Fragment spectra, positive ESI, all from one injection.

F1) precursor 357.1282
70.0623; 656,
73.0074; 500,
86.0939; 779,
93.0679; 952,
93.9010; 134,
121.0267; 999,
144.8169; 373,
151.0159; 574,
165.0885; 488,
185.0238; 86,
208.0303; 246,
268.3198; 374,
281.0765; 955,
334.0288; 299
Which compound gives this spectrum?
Ion formula probably C18H22NaO6+. RT = 1346 s

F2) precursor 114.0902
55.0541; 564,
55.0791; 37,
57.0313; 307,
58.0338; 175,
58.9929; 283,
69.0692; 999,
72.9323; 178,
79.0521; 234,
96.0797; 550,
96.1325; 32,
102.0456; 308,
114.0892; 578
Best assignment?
C6H12NO+; most likely C6H11NO as [M+H]+. No structure assigned. (p = 0.84). RT = 1349 s.
Peak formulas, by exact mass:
  55.0541 = C4H7+ loss of C2H5NO
  69.0692 = C5H9+ loss of CH3NO
  96.0797 = C6H10N+ loss of H2O
  114.0892 = C6H12NO+ (precursor)

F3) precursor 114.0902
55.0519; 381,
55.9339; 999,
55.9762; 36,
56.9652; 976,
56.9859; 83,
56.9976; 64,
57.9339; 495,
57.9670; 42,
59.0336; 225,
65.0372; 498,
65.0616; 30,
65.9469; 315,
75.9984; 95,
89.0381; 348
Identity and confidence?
Ion formula probably C6H12NO+. This scan alone may not settle the call. Much of the strong signal is not assigned to this ion. RT = 1350 s

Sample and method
Sample origin: Brachypodium distachyon
Acquired on: 6520 Quadrupole Time-of-Flight LC/MS
Run details: strain: Bd21 and SBW25; material: plant growth solution
Title: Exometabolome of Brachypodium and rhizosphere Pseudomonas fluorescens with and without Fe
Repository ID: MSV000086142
